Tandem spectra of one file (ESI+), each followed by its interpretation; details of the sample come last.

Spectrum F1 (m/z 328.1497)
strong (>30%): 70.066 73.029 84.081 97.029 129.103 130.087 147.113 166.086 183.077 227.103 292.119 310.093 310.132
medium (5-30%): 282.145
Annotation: Precursor loses CH2O2 to 282.145. Low-mass fragments fit 147.113 C6H15N2O2+, 130.087 C6H12NO2+, 129.103 C6H13N2O+, 97.029 C5H5O2+, 84.081 C5H10N+, 70.066 C4H8N+. Commonly read as 84.081 (lysine or pipecolate immonium), 70.066 (proline immonium), though other structures fit. No formula scored well. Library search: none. Observed at 2.5 min.

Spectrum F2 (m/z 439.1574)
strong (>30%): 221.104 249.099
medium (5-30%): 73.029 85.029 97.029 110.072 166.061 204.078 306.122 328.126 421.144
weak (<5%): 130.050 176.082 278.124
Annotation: Low-mass fragments fit 166.061 C7H8N3O2+, 110.072 C5H8N3+, 97.029 C5H5O2+, 85.029 C4H5O2+, 73.029 C3H5O2+. Tentative formulas, best first: C17H23N6O8+ (95% of fragment height). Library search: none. Observed at 2.5 min.

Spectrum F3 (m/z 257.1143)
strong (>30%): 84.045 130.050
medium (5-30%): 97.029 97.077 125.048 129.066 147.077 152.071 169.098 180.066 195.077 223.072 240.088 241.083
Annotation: Precursor loses NH3 to 240.088. Low-mass fragments fit 169.098 C8H13N2O2+, 152.071 C8H10NO2+, 147.077 C5H11N2O3+, 130.050 C5H8NO3+, 129.066 C5H9N2O2+, 97.077 C5H9N2+, 97.029 C5H5O2+, 84.045 C4H6NO+. Commonly read as 84.045 (glutamate or glutamine fragment), though other structures fit. No formula scored well. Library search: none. Observed at 2.5 min.

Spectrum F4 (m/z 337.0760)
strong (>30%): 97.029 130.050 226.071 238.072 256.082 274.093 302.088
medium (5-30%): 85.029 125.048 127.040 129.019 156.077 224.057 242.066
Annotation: Low-mass fragments fit 156.077 C6H10N3O2+, 130.050 C5H8NO3+, 129.019 C5H5O4+, 127.040 C6H7O3+, 97.029 C5H5O2+, 85.029 C4H5O2+. No formula scored well. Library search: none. Observed at 2.5 min.

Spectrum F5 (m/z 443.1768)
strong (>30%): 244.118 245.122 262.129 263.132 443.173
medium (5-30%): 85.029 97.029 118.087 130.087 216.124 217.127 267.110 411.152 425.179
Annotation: Precursor loses CH4O to 411.152. Low-mass fragments fit 130.087 C6H12NO2+, 118.087 C5H12NO2+, 97.029 C5H5O2+, 85.029 C4H5O2+. No formula scored well. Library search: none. Observed at 2.5 min.

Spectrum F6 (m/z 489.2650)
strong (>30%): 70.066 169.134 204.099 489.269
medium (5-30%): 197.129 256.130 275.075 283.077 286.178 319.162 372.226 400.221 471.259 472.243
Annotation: Low-mass fragments fit 169.134 C9H17N2O+. No formula scored well. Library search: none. Observed at 2.5 min.

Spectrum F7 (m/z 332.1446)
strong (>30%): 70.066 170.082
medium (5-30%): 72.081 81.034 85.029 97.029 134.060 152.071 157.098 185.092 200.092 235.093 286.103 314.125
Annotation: [M+H]+ of C13H21N3O7; a weak lead is Pro-Ser-Glu, O=C(O)CCC(NC(=O)C(CO)NC(=O)C1CCCN1)C(=O)O or something close to it. Observed at 2.5 min.
Peaks:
  m/z 235.093 C8H15N2O6+
  m/z 200.092 C9H14NO4+
  m/z 185.092 C8H13N2O3+
  m/z 170.082 C8H12NO3+
  m/z 157.098 C7H13N2O2+
  m/z 152.071 C8H10NO2+
  m/z 134.060 C8H8NO+
  m/z 97.029 C5H5O2+
  m/z 85.029 C4H5O2+
  m/z 81.034 C5H5O+
  m/z 72.081 C4H10N+
  m/z 70.066 C4H8N+
Possible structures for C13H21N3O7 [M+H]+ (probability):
  Pro-Ser-Glu, O=C(O)CCC(NC(=O)C(CO)NC(=O)C1CCCN1)C(=O)O: 0.10
  other: 0.90

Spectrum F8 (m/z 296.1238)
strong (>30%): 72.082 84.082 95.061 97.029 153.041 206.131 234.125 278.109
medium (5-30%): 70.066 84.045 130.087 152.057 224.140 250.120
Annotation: Precursor loses CH2O2 to 250.120. Low-mass fragments fit 130.087 C6H12NO2+, 97.029 C5H5O2+, 95.061 C5H7N2+, 84.082 C5H10N+, 84.045 C4H6NO+, 72.082 C4H10N+. Commonly read as 84.082 (lysine or pipecolate immonium), 84.045 (glutamate or glutamine fragment), though other structures fit. No formula scored well. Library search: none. Observed at 2.6 min.

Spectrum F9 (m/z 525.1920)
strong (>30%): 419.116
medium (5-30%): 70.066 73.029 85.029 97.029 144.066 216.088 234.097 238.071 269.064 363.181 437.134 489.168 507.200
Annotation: Low-mass fragments fit 144.066 C6H10NO3+, 97.029 C5H5O2+, 85.029 C4H5O2+, 73.029 C3H5O2+, 70.066 C4H8N+. No formula scored well. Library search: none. Observed at 2.6 min.

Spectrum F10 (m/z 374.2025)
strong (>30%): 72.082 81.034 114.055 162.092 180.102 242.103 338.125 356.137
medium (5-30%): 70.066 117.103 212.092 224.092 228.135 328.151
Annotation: Low-mass fragments fit 117.103 C5H13N2O+, 114.055 C5H8NO2+, 81.034 C5H5O+, 72.082 C4H10N+, 70.066 C4H8N+. Commonly read as 70.066 (proline immonium), though other structures fit. No formula scored well. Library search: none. Observed at 2.6 min.

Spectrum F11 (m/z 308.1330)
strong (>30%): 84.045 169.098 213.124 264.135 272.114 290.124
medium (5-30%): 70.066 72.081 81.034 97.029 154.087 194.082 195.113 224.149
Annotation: Ion C12H22NO8+, likely [M+H]+ of C12H21NO8; structure open. Observed at 2.6 min.
Peaks:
  m/z 290.124 C12H20NO7+
  m/z 272.114 C12H18NO6+
  m/z 194.082 C10H12NO3+
  m/z 154.087 C8H12NO2+
  m/z 97.029 C5H5O2+
  m/z 84.045 C4H6NO+
  m/z 81.034 C5H5O+
  m/z 72.081 C4H10N+
  m/z 70.066 C4H8N+

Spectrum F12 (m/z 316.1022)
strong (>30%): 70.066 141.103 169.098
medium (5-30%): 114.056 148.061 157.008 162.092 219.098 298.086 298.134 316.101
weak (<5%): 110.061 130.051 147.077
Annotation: Best ion formula, uncertain: C13H18NO8+. Observed at 2.6 min.
Peaks:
  m/z 316.101 precursor
  m/z 162.092 C10H12NO+
  m/z 148.061 C5H10NO4+
  m/z 130.051 C5H8NO3+
  m/z 114.056 C5H8NO2+
  m/z 70.066 C4H8N+

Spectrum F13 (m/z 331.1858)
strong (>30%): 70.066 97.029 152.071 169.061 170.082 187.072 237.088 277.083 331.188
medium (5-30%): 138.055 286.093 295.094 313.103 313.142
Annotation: Low-mass fragments fit 170.082 C8H12NO3+, 169.061 C7H9N2O3+, 152.071 C8H10NO2+, 138.055 C7H8NO2+, 97.029 C5H5O2+, 70.066 C4H8N+. Commonly read as 70.066 (proline immonium), though other structures fit. No formula scored well. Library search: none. Observed at 2.7 min.

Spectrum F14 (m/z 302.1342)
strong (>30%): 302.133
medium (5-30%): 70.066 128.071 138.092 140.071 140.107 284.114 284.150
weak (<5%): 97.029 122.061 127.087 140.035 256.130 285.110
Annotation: Precursor loses NH3 to 285.110, CH2O2 to 256.130. Low-mass fragments fit 140.107 C8H14NO+, 140.071 C7H10NO2+, 140.035 C6H6NO3+, 138.092 C8H12NO+, 128.071 C6H10NO2+, 127.087 C6H11N2O+, 122.061 C7H8NO+, 97.029 C5H5O2+, 70.066 C4H8N+. Commonly read as 70.066 (proline immonium), though other structures fit. No formula scored well. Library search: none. Observed at 2.7 min.

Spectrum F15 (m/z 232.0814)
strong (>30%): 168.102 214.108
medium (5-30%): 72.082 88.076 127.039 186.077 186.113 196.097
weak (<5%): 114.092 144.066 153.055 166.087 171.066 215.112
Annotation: The ion is C9H14NO6+. Observed at 2.7 min.

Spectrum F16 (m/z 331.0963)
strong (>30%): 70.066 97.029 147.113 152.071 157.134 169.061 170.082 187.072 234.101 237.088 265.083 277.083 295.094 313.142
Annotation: Low-mass fragments fit 170.082 C8H12NO3+, 169.061 C7H9N2O3+, 157.134 C8H17N2O+, 152.071 C8H10NO2+, 147.113 C6H15N2O2+, 97.029 C5H5O2+, 70.066 C4H8N+. Commonly read as 70.066 (proline immonium), though other structures fit. No formula scored well. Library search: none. Observed at 2.7 min.

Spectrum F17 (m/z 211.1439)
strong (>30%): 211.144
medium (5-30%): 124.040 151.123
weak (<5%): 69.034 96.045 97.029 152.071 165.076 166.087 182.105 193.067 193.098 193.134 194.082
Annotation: Ion C11H19N2O2+, likely [M+H]+ of C11H18N2O2; structure open. Observed at 2.7 min.
Peaks:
  m/z 211.144 precursor
  m/z 166.087 C9H12NO2+
  m/z 152.071 C8H10NO2+
  m/z 151.123 C9H15N2+
  m/z 124.040 C6H6NO2+
  m/z 97.029 C5H5O2+
  m/z 96.045 C5H6NO+
  m/z 69.034 C4H5O+

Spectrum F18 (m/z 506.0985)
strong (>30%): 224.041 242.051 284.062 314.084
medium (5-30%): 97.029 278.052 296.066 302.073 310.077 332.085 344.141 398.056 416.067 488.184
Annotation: Tentative formulas, best first: C23H19F3N3O5S+ (92% of fragment height). If C23H19F3N3O5S+: assigned ions: 416.067 C23H12F2N3OS+, 97.029 C5H5O2+. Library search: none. Observed at 2.8 min.

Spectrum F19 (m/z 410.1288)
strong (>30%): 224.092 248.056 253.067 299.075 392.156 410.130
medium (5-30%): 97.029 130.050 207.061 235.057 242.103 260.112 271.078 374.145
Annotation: Low-mass fragments fit 97.029 C5H5O2+. No formula scored well. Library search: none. Observed at 2.8 min.

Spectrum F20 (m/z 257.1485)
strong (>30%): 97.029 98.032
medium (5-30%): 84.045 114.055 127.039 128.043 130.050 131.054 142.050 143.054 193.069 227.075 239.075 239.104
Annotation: Low-mass fragments fit 142.050 C6H8NO3+, 130.050 C5H8NO3+, 127.039 C6H7O3+, 114.055 C5H8NO2+, 97.029 C5H5O2+, 84.045 C4H6NO+. No formula scored well. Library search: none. Observed at 2.8 min.

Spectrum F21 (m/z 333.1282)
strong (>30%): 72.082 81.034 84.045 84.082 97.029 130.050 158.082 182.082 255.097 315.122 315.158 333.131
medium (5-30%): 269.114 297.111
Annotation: Precursor loses CH2O2 + H2O to 269.114, C8H13NO5 to 130.050. Low-mass fragments fit 158.082 C7H12NO3+, 130.050 C5H8NO3+, 97.029 C5H5O2+, 84.082 C5H10N+, 84.045 C4H6NO+, 81.034 C5H5O+, 72.082 C4H10N+. Commonly read as 84.082 (lysine or pipecolate immonium), 84.045 (glutamate or glutamine fragment), though other structures fit. No formula scored well. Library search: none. Observed at 2.8 min.

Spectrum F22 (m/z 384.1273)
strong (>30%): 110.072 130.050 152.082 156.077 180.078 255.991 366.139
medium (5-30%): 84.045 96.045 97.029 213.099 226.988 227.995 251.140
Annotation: Low-mass fragments fit 156.077 C6H10N3O2+, 152.082 C7H10N3O+, 130.050 C5H8NO3+, 110.072 C5H8N3+, 97.029 C5H5O2+, 96.045 C5H6NO+. Commonly read as 110.072 (histidine immonium), though other structures fit. No formula scored well. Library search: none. Observed at 2.9 min.

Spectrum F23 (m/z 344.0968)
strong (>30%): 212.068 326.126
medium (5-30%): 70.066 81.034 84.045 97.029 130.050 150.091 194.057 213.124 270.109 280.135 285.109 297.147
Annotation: Low-mass fragments fit 150.091 C9H12NO+, 130.050 C5H8NO3+, 97.029 C5H5O2+, 84.045 C4H6NO+, 81.034 C5H5O+. No formula scored well. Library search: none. Observed at 2.9 min.

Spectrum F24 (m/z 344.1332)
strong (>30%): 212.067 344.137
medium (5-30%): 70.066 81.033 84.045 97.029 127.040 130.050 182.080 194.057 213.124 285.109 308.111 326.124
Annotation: Precursor loses H2O to 326.124. Low-mass fragments fit 130.050 C5H8NO3+, 127.040 C6H7O3+, 97.029 C5H5O2+, 84.045 C4H6NO+, 81.033 C5H5O+, 70.066 C4H8N+. No formula scored well. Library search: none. Observed at 2.9 min.

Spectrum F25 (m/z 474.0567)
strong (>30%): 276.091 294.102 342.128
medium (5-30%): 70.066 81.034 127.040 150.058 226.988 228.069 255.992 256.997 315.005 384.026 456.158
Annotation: Low-mass fragments fit 127.040 C6H7O3+, 81.034 C5H5O+, 70.066 C4H8N+. Commonly read as 70.066 (proline immonium), though other structures fit. No formula scored well. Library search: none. Observed at 2.9 min.

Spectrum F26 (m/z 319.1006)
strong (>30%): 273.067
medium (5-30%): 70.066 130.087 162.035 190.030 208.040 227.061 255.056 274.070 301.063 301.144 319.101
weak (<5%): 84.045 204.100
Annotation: Low-mass fragments fit 130.087 C6H12NO2+, 70.066 C4H8N+. No formula scored well. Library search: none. Observed at 2.9 min.

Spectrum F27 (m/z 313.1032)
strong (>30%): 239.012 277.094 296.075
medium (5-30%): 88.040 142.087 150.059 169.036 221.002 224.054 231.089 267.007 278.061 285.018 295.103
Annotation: Low-mass fragments fit 142.087 C7H12NO2+, 88.040 C3H6NO2+. No formula scored well. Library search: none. Observed at 2.9 min.

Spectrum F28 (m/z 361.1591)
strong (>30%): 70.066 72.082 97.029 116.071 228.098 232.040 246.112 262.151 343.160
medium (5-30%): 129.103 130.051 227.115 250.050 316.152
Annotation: Low-mass fragments fit 130.051 C5H8NO3+, 129.103 C6H13N2O+, 116.071 C5H10NO2+, 97.029 C5H5O2+. No formula scored well. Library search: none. Observed at 3.0 min.

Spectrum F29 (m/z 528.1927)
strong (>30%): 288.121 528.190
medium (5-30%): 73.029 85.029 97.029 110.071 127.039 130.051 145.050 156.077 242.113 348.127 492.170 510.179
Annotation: Low-mass fragments fit 156.077 C6H10N3O2+, 130.051 C5H8NO3+, 127.039 C6H7O3+, 110.071 C5H8N3+, 97.029 C5H5O2+, 85.029 C4H5O2+, 73.029 C3H5O2+. Commonly read as 110.071 (histidine immonium), though other structures fit. No formula scored well. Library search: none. Observed at 3.0 min.

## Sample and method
Source given for the study: cereal vinegar sediment (food)
MS platform: Q Exactive HF-X
Method: positive mode, HSS T3, Q Exactive HF-X
Extract: 80% methanol
Material: cereal vinegar sediment
Title: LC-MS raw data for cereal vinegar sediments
